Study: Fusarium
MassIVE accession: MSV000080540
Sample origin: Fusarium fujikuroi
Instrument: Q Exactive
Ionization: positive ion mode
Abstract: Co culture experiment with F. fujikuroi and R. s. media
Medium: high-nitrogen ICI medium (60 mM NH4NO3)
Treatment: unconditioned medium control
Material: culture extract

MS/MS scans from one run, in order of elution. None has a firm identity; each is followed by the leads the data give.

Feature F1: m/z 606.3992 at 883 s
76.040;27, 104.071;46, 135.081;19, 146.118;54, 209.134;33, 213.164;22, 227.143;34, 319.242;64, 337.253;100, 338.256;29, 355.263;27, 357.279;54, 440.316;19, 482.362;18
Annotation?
Best ion formula, uncertain: C34H56NO8+. (p = 0.82).
Peak assignments: 440.316 C28H42NO3+; 357.279 C24H37O2+; 355.263 C24H35O2+; 337.253 C24H33O+; 319.242 C24H31+; 227.143 C16H19O+; 213.164 C16H21+; 209.134 C16H17+; 146.118 C7H16NO2+; 135.081 C9H11O+; 104.071 C4H10NO2+; 76.040 C2H6NO2+

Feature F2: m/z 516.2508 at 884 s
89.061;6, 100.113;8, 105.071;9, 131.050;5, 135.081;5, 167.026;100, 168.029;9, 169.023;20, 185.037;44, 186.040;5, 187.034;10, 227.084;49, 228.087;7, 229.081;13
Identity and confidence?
Fragments with one fitting formula: 105.071 C8H9+, 100.113 C6H14N+, 89.061 C4H9O2+. No confident formula. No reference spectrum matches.

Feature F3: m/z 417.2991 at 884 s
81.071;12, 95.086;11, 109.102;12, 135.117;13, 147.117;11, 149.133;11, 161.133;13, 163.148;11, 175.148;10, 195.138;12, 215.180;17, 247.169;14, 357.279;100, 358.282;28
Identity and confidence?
Best ion formula, uncertain: C26H41O4+. (p = 0.79).
Peak assignments: 357.279 C24H37O2+; 247.169 C16H23O2+; 215.180 C16H23+; 195.138 C12H19O2+; 175.148 C13H19+; 163.148 C12H19+; 161.133 C12H17+; 149.133 C11H17+; 147.117 C11H15+; 135.117 C10H15+; 109.102 C8H13+; 95.086 C7H11+; 81.071 C6H9+

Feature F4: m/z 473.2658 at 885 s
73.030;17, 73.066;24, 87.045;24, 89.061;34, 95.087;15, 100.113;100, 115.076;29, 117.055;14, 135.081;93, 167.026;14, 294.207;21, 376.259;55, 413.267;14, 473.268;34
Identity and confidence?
Likely formula C26H42O5 ([M+K]+, ion C26H42KO5+). Another ion of the same compound would help confirm this. (p = 0.80).
Peak assignments: 473.268 precursor; 167.026 C10H8K+; 135.081 C9H11O+; 117.055 C5H9O3+; 115.076 C6H11O2+; 95.087 C7H11+; 87.045 C4H7O2+; 73.066 C4H9O+

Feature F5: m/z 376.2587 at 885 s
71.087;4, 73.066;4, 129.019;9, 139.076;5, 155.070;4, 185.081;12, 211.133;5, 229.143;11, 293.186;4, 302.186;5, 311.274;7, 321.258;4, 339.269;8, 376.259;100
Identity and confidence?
Likely formula C21H33N3O3 ([M+H]+, ion C21H34N3O3+). A better scan would help confirm this. (p = 0.76).
Possible structures for C21H33N3O3 [M+H]+ (probability): CC(C)(C)C(=O)Nc1cc(NC(=O)C(C)(C)C)cc(NC(=O)C(C)(C)C)c1, p=0.21; not listed, p=0.79
Peak assignments: 376.259 precursor; 302.186 C17H24N3O2+; 293.186 C16H25N2O3+; 211.133 C12H19O3+; 155.070 C8H11O3+; 139.076 C8H11O2+; 73.066 C4H9O+; 71.087 C5H11+

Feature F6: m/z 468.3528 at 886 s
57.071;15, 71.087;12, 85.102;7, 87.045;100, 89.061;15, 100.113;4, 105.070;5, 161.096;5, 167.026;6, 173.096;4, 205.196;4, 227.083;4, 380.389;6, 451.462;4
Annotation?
Best ion formula, uncertain: C23H50NO8+. (p = 0.51).
Peak assignments: 205.196 C15H25+; 161.096 C11H13O+; 105.070 C8H9+; 89.061 C4H9O2+; 87.045 C4H7O2+; 85.102 C6H13+; 71.087 C5H11+; 57.071 C4H9+

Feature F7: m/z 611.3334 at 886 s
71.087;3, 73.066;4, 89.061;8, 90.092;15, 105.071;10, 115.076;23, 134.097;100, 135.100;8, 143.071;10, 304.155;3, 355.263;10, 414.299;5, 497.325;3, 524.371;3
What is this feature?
Fragments with one fitting formula: 134.097 C9H12N+, 115.076 C6H11O2+, 105.071 C8H9+, 90.092 C4H12NO+, 89.061 C4H9O2+. No confident formula. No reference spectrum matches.

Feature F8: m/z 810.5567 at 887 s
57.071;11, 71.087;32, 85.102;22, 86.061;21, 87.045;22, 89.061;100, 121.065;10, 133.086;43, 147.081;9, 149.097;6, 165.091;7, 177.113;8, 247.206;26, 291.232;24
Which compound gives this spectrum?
Best ion formula, uncertain: C41H80NO14+. A better scan would help confirm this. (p = 0.89).
Peak assignments: 291.232 C19H31O2+; 247.206 C17H27O+; 177.113 C8H17O4+; 165.091 C10H13O2+; 149.097 C10H13O+; 147.081 C10H11O+; 133.086 C6H13O3+; 121.065 C8H9O+; 89.061 C4H9O2+; 87.045 C4H7O2+; 85.102 C6H13+; 71.087 C5H11+; 57.071 C4H9+

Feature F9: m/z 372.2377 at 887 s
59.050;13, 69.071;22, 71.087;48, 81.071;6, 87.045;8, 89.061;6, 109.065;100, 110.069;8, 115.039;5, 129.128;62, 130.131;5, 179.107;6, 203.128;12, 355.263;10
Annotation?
Likely formula C19H30O6 ([M+NH4]+, ion C19H34NO6+). (p = 0.86).
Peak assignments: 203.128 C10H19O4+; 179.107 C11H15O2+; 129.128 C8H17O+; 115.039 C5H7O3+; 109.065 C7H9O+; 89.061 C4H9O2+; 87.045 C4H7O2+; 81.071 C6H9+; 71.087 C5H11+; 69.071 C5H9+; 59.050 C3H7O+

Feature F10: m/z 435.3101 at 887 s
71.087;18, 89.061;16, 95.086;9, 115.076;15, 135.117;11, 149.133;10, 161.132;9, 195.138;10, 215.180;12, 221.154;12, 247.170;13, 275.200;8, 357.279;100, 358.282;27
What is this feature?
[M+H]+ of C26H42O5; a weak lead is CC(=O)OC1CCC2(C)C(CCC3C2CC(O)C2(C)C(C(C)CCC(=O)O)CCC32)C1 or something close to it. (p = 0.51).
Possible structures for C26H42O5 [M+H]+ (probability): CC(=O)OC1CCC2(C)C(CCC3C2CC(O)C2(C)C(C(C)CCC(=O)O)CCC32)C1, p=0.10; CC(=O)OC1CC2CC(O)CCC2(C)C2CCC3(C)C(C(C)CCC(=O)O)CCC3C12, p=0.05; not listed, p=0.85
Peak assignments: 357.279 C24H37O2+; 275.200 C18H27O2+; 247.170 C16H23O2+; 221.154 C14H21O2+; 215.180 C16H23+; 195.138 C12H19O2+; 161.132 C12H17+; 149.133 C11H17+; 135.117 C10H15+; 115.076 C6H11O2+; 95.086 C7H11+; 71.087 C5H11+

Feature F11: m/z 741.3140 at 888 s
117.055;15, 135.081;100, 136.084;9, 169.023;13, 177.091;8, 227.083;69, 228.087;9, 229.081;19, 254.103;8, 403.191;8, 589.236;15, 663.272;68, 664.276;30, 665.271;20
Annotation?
Neutral losses: C6H6 to 663.272. Fragments with one fitting formula: 135.081 C9H11O+, 117.055 C5H9O3+. No confident formula. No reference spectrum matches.

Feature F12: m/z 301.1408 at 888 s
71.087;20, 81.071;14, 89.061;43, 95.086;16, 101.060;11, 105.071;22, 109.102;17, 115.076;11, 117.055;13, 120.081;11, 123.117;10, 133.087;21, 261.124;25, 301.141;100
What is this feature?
Fragments with one fitting formula: 133.087 C6H13O3+, 123.117 C9H15+, 120.081 C8H10N+, 117.055 C5H9O3+, 115.076 C6H11O2+, 109.102 C8H13+, 105.071 C8H9+, 101.060 C5H9O2+, 95.086 C7H11+, 89.061 C4H9O2+, 71.087 C5H11+. No confident formula. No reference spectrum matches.

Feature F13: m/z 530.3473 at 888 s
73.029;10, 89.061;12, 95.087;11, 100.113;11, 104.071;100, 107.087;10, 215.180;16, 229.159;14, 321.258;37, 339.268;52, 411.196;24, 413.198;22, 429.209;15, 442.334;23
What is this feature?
Best ion formula, uncertain: C31H48NO6+. (p = 0.68).
Peak assignments: 442.334 C28H44NO3+; 339.268 C24H35O+; 321.258 C24H33+; 229.159 C16H21O+; 215.180 C16H23+; 107.087 C8H11+; 104.071 C4H10NO2+; 100.113 C6H14N+; 95.087 C7H11+; 73.029 C3H5O2+

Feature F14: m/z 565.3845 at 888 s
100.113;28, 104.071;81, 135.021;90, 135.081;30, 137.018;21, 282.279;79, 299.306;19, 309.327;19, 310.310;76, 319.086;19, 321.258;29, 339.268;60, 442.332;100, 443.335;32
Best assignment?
Best ion formula, uncertain: C31H53N2O7+. (p = 0.51).
Peak assignments: 442.332 C28H44NO3+; 339.268 C24H35O+; 310.310 C20H40NO+; 309.327 C20H41N2+; 299.306 C18H39N2O+; 282.279 C18H36NO+; 135.081 C9H11O+; 104.071 C4H10NO2+; 100.113 C6H14N+

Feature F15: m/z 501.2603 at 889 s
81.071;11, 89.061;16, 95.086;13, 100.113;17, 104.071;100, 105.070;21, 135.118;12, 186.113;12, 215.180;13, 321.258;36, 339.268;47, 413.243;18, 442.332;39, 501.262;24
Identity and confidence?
Fragments with one fitting formula: 135.118 C10H15+, 105.070 C8H9+, 104.071 C4H10NO2+, 100.113 C6H14N+, 95.086 C7H11+, 89.061 C4H9O2+, 81.071 C6H9+. No confident formula. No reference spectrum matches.

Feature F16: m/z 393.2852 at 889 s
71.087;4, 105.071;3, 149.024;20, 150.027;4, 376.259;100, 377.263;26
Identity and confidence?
Best ion formula, uncertain: C21H37N4O3+. (p = 0.64).
Possible structures for C21H33N3O3 [M+NH4]+ (probability): CC(C)(C)C(=O)Nc1cc(NC(=O)C(C)(C)C)cc(NC(=O)C(C)(C)C)c1, p=0.25; not listed, p=0.75
Peak assignments: 376.259 C21H34N3O3+; 149.024 C8H5O3+

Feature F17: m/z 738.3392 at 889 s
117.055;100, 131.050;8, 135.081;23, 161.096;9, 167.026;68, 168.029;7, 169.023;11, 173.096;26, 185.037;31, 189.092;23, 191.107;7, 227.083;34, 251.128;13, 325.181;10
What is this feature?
Fragments with one fitting formula: 135.081 C9H11O+, 117.055 C5H9O3+. No confident formula. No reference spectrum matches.

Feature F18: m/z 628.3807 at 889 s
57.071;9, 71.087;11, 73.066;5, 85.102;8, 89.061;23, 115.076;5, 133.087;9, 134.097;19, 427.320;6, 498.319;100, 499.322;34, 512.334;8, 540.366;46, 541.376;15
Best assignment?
Best ion formula, uncertain: C34H55NNaO8+. Another ion of the same compound would help confirm this. (p = 0.81).
Peak assignments: 541.376 C30H53O8+; 540.366 C31H51NNaO5+; 512.334 C29H47NNaO5+; 498.319 C28H45NNaO5+; 134.097 C9H12N+; 115.076 C6H11O2+; 85.102 C6H13+; 73.066 C4H9O+; 71.087 C5H11+; 57.071 C4H9+

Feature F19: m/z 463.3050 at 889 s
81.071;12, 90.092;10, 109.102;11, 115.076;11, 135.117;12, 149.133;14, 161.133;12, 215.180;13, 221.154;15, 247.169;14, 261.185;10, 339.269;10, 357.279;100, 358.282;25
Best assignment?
Best ion formula, uncertain: C27H43O6+. (p = 0.65).
Peak assignments: 357.279 C24H37O2+; 339.269 C24H35O+; 261.185 C17H25O2+; 247.169 C16H23O2+; 221.154 C14H21O2+; 215.180 C16H23+; 161.133 C12H17+; 149.133 C11H17+; 135.117 C10H15+; 115.076 C6H11O2+; 109.102 C8H13+; 81.071 C6H9+

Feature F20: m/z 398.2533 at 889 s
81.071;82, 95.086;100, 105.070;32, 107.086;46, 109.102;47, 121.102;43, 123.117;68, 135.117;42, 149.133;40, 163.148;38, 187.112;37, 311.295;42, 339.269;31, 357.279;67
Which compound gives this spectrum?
Best ion formula, uncertain: C21H36NO6+. (p = 0.64).
Peak assignments: 187.112 C13H15O+; 163.148 C12H19+; 149.133 C11H17+; 135.117 C10H15+; 123.117 C9H15+; 121.102 C9H13+; 109.102 C8H13+; 107.086 C8H11+; 105.070 C8H9+; 95.086 C7H11+; 81.071 C6H9+

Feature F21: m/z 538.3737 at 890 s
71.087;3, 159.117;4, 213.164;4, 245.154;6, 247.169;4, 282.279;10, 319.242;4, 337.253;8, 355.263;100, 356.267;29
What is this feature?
Likely formula C30H48O7 ([M+NH4]+, ion C30H52NO7+). Much of the strong signal is not assigned to this ion.

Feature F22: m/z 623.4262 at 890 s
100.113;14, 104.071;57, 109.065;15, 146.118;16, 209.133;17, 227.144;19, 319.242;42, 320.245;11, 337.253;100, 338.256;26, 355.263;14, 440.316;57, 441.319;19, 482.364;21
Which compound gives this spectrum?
Best ion formula, uncertain: C34H59N2O8+. (p = 0.82).
Peak assignments: 482.364 C31H48NO3+; 440.316 C25H44O6+•; 355.263 C24H35O2+; 337.253 C24H33O+; 319.242 C24H31+; 227.144 C16H19O+; 209.133 C16H17+; 146.118 C7H16NO2+; 109.065 C7H9O+; 104.071 C4H10NO2+; 100.113 C6H14N+

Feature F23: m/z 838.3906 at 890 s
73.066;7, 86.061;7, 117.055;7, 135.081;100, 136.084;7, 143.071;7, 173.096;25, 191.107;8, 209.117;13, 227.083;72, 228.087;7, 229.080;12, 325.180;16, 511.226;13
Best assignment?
Fragments with one fitting formula: 135.081 C9H11O+, 117.055 C5H9O3+, 86.061 C4H8NO+, 73.066 C4H9O+. No confident formula. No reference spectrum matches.

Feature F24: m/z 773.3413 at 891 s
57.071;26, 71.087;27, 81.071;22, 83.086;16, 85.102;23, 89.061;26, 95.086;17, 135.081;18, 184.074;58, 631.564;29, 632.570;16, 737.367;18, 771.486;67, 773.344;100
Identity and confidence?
Neutral losses: HCl to 737.367. Fragments with one fitting formula: 135.081 C9H11O+, 95.086 C7H11+, 89.061 C4H9O2+, 85.102 C6H13+, 83.086 C6H11+, 81.071 C6H9+. No confident formula. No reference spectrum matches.

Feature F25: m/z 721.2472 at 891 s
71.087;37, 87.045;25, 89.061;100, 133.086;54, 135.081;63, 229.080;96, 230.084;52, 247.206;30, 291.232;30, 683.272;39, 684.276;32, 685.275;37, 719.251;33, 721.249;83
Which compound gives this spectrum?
Neutral losses: HCl to 685.275. Fragments with one fitting formula: 135.081 C9H11O+, 133.086 C6H13O3+, 89.061 C4H9O2+, 87.045 C4H7O2+. No confident formula. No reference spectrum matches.

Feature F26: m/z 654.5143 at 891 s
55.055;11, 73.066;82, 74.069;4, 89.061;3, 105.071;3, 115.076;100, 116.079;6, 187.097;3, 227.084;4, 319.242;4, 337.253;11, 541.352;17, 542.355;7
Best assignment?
Best ion formula, uncertain: C34H72NO10+. The call may need more than this one scan. (p = 0.59).
Possible structures for C34H68O10 [M+NH4]+ (probability): CCCCCCCCCCCCCCCCCCOCCOCCOCCOCCOCCOCCOCCOCC(=O)O, p=0.30; not listed, p=0.70
Peak assignments: 337.253 C24H33O+; 319.242 C24H31+; 115.076 C6H11O2+; 73.066 C4H9O+

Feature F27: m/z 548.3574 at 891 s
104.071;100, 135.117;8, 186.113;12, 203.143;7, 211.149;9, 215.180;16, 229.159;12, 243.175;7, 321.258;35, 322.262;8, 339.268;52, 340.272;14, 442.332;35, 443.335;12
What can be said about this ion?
Likely formula C31H49NO7 ([M+H]+, ion C31H50NO7+). (p = 0.84).
Peak assignments: 442.332 C28H44NO3+; 339.268 C24H35O+; 321.258 C24H33+; 243.175 C17H23O+; 229.159 C16H21O+; 215.180 C16H23+; 211.149 C16H19+; 203.143 C14H19O+; 186.113 C9H16NO3+; 135.117 C10H15+; 104.071 C4H10NO2+

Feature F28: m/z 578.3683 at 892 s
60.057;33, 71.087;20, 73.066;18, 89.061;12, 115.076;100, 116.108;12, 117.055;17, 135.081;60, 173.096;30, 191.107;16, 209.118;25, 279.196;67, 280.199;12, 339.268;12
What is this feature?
Best ion formula, uncertain: C32H52NO8+. Another ion of the same compound would help confirm this. (p = 0.70).
Peak assignments: 339.268 C24H35O+; 279.196 C17H27O3+; 209.118 C12H17O3+; 191.107 C12H15O2+; 173.096 C12H13O+; 135.081 C9H11O+; 117.055 C5H9O3+; 115.076 C6H11O2+; 73.066 C4H9O+; 71.087 C5H11+

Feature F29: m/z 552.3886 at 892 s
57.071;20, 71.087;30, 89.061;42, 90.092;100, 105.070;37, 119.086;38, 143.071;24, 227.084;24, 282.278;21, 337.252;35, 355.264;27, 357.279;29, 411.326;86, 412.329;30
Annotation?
Best ion formula, uncertain: C31H54NO7+. The call may need more than this one scan. (p = 0.69).
Peak assignments: 411.326 C28H43O2+; 357.279 C24H37O2+; 119.086 C9H11+; 105.070 C8H9+; 90.092 C4H12NO+; 71.087 C5H11+
